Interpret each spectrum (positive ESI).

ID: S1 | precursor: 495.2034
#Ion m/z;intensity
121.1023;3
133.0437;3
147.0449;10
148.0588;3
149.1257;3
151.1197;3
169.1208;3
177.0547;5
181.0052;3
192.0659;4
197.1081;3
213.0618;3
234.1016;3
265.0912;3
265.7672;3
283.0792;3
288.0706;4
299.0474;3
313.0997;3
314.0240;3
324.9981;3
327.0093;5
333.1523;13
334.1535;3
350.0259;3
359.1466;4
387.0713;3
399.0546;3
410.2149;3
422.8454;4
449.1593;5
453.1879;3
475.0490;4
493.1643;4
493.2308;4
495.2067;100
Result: Neutral losses: C2H2O to 453.1879, C2H6O to 449.1593. Formula: undetermined. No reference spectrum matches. Elutes at 97 s.

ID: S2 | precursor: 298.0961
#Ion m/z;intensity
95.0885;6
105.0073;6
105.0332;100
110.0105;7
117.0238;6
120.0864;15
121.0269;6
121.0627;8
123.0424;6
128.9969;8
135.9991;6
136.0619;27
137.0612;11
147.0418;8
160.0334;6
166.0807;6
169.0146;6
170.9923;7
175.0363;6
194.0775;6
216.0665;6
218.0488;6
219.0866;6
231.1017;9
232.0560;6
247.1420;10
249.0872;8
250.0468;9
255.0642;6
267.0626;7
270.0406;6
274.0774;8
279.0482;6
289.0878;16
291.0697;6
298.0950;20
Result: Likely 5'-methylthioadenosine, CSCC1OC(n2cnc3c(N)ncnc32)C(O)C1O (C11H15N5O3S, [M+H]+). A better scan would help confirm this. Elutes at 91 s.
Assigned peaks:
- 298.0950 precursor
- 219.0866 C10H11N4O2+ loss of CH5NOS
- 218.0488 C9H8N5S+ loss of C2H8O3
- 136.0619 C5H6N5+ protonated adenine
- 123.0424 C7H7O2+ loss of C4H9N5OS
- 121.0269 C7H5O2+ loss of C4H11N5OS
- 105.0332 C7H5O+ loss of C4H11N5O2S
Structure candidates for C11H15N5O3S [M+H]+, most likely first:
- 0.74 5'-methylthioadenosine, CSCC1OC(n2cnc3c(N)ncnc32)C(O)C1O
- 0.26 other

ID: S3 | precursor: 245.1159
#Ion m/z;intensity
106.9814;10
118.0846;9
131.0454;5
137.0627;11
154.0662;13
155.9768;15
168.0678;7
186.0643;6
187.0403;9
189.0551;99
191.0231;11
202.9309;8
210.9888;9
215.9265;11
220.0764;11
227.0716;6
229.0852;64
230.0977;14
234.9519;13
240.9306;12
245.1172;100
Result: [M+H]+ of C15H16O3; best candidate, uncertain: Osthole, COc1ccc2ccc(=O)oc2c1CC=C(C)C. Elutes at 40 s.
Assigned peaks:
- 245.1172 precursor
- 229.0852 C14H13O3+ loss of CH4
- 189.0551 C11H9O3+ loss of C4H8
Structure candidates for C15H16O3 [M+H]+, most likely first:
- 0.56 Osthole, COc1ccc2ccc(=O)oc2c1CC=C(C)C
- 0.44 other

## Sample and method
Organism: Citrus sinensis
Instrument: maXis 4G
Preparation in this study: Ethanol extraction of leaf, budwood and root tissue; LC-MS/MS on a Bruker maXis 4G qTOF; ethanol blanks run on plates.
Extract: ethanol
Strain: Ruby Red scion
Disease rating: 2.5
Material: Roots
Setting: orchard grove
Genotype: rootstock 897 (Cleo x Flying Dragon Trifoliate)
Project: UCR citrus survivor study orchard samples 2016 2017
